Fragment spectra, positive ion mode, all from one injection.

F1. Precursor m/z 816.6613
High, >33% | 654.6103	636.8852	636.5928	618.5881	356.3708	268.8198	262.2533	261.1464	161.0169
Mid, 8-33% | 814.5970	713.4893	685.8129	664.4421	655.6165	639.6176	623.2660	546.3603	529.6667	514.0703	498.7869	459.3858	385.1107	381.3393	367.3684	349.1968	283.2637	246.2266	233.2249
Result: Tentatively the lipid HexCer 40:1;O4 (C46H89NO10, [M+H]+). RT = 8.0 min

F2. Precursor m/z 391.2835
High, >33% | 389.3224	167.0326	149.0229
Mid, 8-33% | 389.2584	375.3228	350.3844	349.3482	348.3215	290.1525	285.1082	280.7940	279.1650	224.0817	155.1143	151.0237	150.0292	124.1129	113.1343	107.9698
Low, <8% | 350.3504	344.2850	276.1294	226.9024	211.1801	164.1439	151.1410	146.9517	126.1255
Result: Likely formula C24H38O4 ([M+H]+, ion C24H39O4+). Some main peaks are unassigned, so the spectrum may be mixed. RT = 8.6 min

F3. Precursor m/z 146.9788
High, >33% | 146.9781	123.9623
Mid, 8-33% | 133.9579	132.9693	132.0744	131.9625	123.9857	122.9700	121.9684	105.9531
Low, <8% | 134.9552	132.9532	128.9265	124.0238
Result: Reads as inorganic or metal-containing ion. RT = 8.9 min

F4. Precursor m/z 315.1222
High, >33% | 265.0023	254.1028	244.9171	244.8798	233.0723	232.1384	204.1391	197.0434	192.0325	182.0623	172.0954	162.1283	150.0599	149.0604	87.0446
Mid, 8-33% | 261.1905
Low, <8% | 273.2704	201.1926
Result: Small ions: 162.1283 C11H16N+, 87.0446 C4H7O2+. RT = 7.1 min

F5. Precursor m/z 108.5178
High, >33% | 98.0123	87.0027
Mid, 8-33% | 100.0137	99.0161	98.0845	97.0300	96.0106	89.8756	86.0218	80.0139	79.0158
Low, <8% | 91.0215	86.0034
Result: Not annotated. RT = 10.0 min

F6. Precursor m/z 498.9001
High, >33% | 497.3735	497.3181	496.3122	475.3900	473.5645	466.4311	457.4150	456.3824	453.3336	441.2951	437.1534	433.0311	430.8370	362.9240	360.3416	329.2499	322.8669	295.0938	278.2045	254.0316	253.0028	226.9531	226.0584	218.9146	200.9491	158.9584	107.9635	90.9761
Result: Neutral losses: C5H8 to 430.8370, C6H8O6 to 322.8669. RT = 9.5 min

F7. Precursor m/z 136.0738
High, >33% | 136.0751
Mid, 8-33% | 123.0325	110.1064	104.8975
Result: Tentative composition C6H11NNaO+. RT = 5.4 min

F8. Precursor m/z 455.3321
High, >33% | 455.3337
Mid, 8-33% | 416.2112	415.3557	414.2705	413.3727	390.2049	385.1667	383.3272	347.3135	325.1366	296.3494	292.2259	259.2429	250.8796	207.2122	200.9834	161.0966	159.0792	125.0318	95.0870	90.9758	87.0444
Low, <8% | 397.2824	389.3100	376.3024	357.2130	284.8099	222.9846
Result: Small ions: 95.0870 C7H11+, 87.0444 C4H7O2+. RT = 8.4 min

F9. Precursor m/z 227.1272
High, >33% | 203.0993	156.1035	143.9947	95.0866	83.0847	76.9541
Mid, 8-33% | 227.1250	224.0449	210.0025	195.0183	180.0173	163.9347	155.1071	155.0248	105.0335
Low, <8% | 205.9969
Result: Small ions: 156.1035 C8H14NO2+, 95.0866 C7H11+, 83.0847 C6H11+. RT = 5.3 min

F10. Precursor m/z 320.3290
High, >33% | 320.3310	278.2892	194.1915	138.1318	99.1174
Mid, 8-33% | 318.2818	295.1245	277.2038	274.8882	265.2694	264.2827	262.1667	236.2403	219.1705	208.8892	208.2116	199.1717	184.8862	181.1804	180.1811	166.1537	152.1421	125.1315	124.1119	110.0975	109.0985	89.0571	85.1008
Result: Tentative composition C22H42N+. A better scan would help confirm this. Some main peaks are unassigned, so the spectrum may be mixed. RT = 8.7 min

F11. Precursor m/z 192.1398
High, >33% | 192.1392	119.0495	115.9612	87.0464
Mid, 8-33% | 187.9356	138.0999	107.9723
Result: Tentative composition C12H18NO+. RT = 8.0 min

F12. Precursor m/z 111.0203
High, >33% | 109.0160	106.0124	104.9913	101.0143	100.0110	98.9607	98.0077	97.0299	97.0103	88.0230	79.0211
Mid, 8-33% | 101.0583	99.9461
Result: Tentative composition C2H8O3P+. A better scan would help confirm this. Some main peaks are unassigned, so the spectrum may be mixed. RT = 7.5 min

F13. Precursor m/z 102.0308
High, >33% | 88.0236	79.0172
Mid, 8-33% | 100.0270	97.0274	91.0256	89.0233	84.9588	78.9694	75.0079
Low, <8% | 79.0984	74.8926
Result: Small ions: 89.0233 C3H5O3+, 75.0079 C2H3O3+. RT = 5.1 min

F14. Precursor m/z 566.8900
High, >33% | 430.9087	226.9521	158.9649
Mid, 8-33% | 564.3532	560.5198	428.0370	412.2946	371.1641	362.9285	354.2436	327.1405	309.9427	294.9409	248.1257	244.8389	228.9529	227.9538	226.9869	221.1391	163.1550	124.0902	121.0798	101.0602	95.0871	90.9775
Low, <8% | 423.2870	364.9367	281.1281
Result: Small ions: 163.1550 C6H19N4O+, 95.0871 C7H11+. RT = 9.9 min

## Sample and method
Sample origin: Pan troglodytes
Mass spectrometer: maXis
Preparation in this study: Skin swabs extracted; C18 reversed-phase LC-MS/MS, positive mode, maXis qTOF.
This injection: material: skin swab; method: C18 reversed-phase, positive mode, maXis
Title: Skin of the Hadza - C18-LC-MS/MS Positive Polarity
